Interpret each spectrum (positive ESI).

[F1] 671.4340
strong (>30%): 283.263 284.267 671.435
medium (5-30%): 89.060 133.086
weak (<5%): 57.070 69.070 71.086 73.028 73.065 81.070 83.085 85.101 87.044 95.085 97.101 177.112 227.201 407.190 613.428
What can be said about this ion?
Tentative composition C34H64NaO11+. Estimated probability 0.68. RT = 497 s.
Structure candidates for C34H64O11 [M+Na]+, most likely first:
  CCCCCCCCC=CCCCCCCCC(=O)OCCOCCOCCOCCOCCOCCOCCOCC(=O)O (in silico), p=17%
  none of these, p=83%

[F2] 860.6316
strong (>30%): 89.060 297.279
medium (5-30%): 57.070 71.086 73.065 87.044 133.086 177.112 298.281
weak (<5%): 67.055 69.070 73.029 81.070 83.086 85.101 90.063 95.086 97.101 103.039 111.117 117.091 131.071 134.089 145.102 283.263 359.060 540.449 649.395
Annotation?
C43H90NO15+; most likely C43H86O15 as [M+NH4]+. No structure assigned. Estimated probability 0.82. RT = 504 s.
Structure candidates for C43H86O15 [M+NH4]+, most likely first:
  CCCCCCCCCCCCCCCCC(=O)OCCOCCOCCOCCOCCOCCOCCOCCOCCOCCOCCOCCOCCO (in silico), p=18%
  none of these, p=82%

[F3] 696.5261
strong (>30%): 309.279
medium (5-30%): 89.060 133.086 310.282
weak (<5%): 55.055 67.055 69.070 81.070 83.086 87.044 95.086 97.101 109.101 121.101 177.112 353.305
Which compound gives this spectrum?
[M+NH4]+ of C36H70O11; a weak lead is CCCCCCCCC=CCCCCCCCC(=O)OCCOCCOCCOCCOCCOCCOCCOCCOCCO or something close to it. Class: Fatty Acyls. Estimated probability 0.65. RT = 498 s.
Structure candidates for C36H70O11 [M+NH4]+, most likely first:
  CCCCCCCCC=CCCCCCCCC(=O)OCCOCCOCCOCCOCCOCCOCCOCCOCCO, p=65%
  none of these, p=35%

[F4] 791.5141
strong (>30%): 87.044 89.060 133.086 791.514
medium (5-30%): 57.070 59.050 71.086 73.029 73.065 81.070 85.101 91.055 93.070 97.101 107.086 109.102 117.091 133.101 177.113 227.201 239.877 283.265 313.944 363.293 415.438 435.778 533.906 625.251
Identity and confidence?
Small ions: 89.060 C4H9O2+, 87.044 C4H7O2+, 57.070 C4H9+. Possible markers: 89.060 (polyethylene glycol unit). RT = 510 s

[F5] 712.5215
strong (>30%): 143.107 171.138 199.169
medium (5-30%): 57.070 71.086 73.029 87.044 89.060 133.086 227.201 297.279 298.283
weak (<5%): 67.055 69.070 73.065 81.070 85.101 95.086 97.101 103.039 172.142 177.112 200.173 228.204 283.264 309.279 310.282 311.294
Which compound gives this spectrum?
Tentatively CCCCCCCCCC(=O)OCCOCCOCCOCCOCCOCCOCCOCCOCCOC(=O)CCCCCCC (C36H70O12, [M+NH4]+). Estimated probability 0.65. RT = 501 s.
Structure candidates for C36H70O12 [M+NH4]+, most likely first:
  CCCCCCCCCC(=O)OCCOCCOCCOCCOCCOCCOCCOCCOCCOC(=O)CCCCCCC, p=65%
  CCCCCCCCCC(=O)OCCOCCOCCOCCOCCOCCOCCOCCOCCOC(=O)C(CC)CCCC, p=14%
  CCCCCCCCCCCC(=O)OCCOCCOCCOCCOCCOCCOCCOCCOCCOC(=O)CCCCC, p=3%
  none of these, p=18%

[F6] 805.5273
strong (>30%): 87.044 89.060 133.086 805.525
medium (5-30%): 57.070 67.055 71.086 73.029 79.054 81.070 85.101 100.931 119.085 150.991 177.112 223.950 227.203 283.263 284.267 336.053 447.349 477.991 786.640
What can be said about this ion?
[M+Na]+ of C40H78O14; a weak lead is CCCCCCCCCCCC(=O)OCCOCCOCCOCCOCCOCCOCCOCCOCCOCCOCCOC(=O)CCCCC or something close to it. This ion alone may not settle the call. Estimated probability 0.51. RT = 495 s

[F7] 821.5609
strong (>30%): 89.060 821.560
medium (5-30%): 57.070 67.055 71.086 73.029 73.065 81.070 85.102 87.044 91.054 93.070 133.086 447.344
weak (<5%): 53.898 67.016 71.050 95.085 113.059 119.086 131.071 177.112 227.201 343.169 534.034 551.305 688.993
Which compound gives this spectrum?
C41H82NaO14+; most likely C41H82O14 as [M+Na]+. No structure assigned. This ion alone may not settle the call. Estimated probability 0.77. RT = 505 s

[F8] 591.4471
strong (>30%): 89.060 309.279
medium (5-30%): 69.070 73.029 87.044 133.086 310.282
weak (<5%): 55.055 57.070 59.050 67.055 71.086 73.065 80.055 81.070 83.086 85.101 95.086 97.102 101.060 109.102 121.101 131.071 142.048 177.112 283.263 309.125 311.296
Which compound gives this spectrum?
Tentative composition C32H63O9+. Estimated probability 0.75. RT = 503 s

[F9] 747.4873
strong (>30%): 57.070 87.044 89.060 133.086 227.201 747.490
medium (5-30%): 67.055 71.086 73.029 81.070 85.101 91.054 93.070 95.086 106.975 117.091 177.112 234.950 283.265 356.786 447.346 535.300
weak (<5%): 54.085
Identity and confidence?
Small ions: 89.060 C4H9O2+, 87.044 C4H7O2+, 57.070 C4H9+. Possible markers: 89.060 (polyethylene glycol unit). Tentative formulas, best first: C39H71O13+ 0.46. RT = 512 s

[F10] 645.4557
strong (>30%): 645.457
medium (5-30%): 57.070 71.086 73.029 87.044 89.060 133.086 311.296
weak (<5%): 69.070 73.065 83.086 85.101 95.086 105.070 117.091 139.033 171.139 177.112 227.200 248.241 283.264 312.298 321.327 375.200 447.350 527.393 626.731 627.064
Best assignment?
Tentative composition C33H66NaO10+. This ion alone may not settle the call. Estimated probability 0.73. RT = 513 s

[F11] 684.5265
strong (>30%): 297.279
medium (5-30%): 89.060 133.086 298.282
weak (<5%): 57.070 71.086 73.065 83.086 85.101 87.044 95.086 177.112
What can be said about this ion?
Small ions: 89.060 C4H9O2+. Possible markers: 89.060 (polyethylene glycol unit). Tentative formulas, best first: C35H74NO11+ 0.29. RT = 510 s

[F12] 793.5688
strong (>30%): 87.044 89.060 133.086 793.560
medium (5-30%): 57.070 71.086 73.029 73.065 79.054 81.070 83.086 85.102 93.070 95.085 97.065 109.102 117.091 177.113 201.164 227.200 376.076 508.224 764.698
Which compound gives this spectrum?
Small ions: 89.060 C4H9O2+, 87.044 C4H7O2+, 71.086 C5H11+. Possible markers: 89.060 (polyethylene glycol unit). RT = 509 s

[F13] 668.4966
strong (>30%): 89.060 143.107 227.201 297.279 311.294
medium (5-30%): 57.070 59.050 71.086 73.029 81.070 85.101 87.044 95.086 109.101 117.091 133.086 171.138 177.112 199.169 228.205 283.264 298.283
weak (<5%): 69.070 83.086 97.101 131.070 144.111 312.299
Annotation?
C34H70NO11+; most likely C34H66O11 as [M+NH4]+. No structure assigned. A better scan would help confirm this. Estimated probability 0.79. RT = 505 s.
Structure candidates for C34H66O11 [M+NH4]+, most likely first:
  CCCCCCCCCC(=O)OCCOCCOCCOCCOCCOCCOCCOCCOC(=O)CCCCCCC, p=37%
  CCCCCCCCCC(=O)OCCOCCOCCOCCOCCOCCOCCOCCOC(=O)C(CC)CCCC, p=13%
  none of these, p=50%

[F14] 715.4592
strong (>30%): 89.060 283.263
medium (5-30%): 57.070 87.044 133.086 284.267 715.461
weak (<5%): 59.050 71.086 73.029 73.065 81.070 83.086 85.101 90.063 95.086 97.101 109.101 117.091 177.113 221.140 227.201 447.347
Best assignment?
Small ions: 89.060 C4H9O2+, 87.044 C4H7O2+, 57.070 C4H9+. Possible markers: 89.060 (polyethylene glycol unit). RT = 497 s

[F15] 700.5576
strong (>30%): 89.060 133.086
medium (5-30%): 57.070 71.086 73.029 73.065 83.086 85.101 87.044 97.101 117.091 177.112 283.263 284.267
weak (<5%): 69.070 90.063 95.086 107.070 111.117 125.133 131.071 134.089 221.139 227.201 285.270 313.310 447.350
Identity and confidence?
[M+NH4]+ of C36H74O11; a weak lead is CCCCCCCCCCCCCCCCOCCOCCOCCOCCOCCOCCOCCOCCOCCOCCO or something close to it. Class: Organooxygen compounds. Estimated probability 0.52. RT = 512 s.
Structure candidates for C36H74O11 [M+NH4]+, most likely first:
  CCCCCCCCCCCCCCCCOCCOCCOCCOCCOCCOCCOCCOCCOCCOCCO, p=40%
  none of these, p=60%

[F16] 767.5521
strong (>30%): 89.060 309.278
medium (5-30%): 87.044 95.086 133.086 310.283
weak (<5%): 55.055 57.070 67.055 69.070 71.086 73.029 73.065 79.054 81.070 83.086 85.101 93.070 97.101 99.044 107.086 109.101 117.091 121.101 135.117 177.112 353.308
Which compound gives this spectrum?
Tentative composition C40H79O13+. Estimated probability 0.57. RT = 496 s.
Structure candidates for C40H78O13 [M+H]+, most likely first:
  CCCCCCCCC=CCCCCCCCC(=O)OCCOCCOCCOCCOCCOCCOCCOCCOCCOCCOCCO (in silico), p=14%
  none of these, p=86%

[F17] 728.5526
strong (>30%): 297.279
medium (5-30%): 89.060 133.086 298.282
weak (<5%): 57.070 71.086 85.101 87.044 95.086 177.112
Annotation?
Peaks explained: 297.279 C19H37O2+, 89.060 C4H9O2+. C37H78NO12+; most likely C37H74O12 as [M+NH4]+. No structure assigned. Estimated probability 0.87. RT = 508 s.
Structure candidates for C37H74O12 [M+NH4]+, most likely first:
  CCCCCCCCCCCCCCCCC(=O)OCCOCCOCCOCCOCCOCCOCCOCCOCCOCCO (in silico), p=19%
  none of these, p=81%

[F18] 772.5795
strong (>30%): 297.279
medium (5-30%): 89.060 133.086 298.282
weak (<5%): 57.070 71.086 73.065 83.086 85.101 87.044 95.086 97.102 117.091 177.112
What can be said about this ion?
C39H82NO13+; most likely C39H78O13 as [M+NH4]+. No structure assigned. Estimated probability 0.83. RT = 507 s.
Structure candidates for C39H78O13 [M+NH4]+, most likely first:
  CCCCCCCCCCCCCCCCC(=O)OCCOCCOCCOCCOCCOCCOCCOCCOCCOCCOCCO (in silico), p=19%
  none of these, p=81%

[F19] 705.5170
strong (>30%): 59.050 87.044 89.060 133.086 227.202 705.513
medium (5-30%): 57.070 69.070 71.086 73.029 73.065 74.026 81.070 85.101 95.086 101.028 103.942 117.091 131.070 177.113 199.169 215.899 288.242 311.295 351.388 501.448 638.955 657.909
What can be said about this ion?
Small ions: 89.060 C4H9O2+, 87.044 C4H7O2+, 59.050 C3H7O+. Possible markers: 89.060 (polyethylene glycol unit). Tentative formulas, best first: C37H74N2O8P+ 0.23; C38H73O11+ 0.20. RT = 513 s

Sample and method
MS platform: Q Exactive
Run type: blank
Method: C18 RP-UHPLC Q Exactive positive
Title: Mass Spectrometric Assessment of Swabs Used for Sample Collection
Keywords: Swab, metabolomics, GNPS, feces
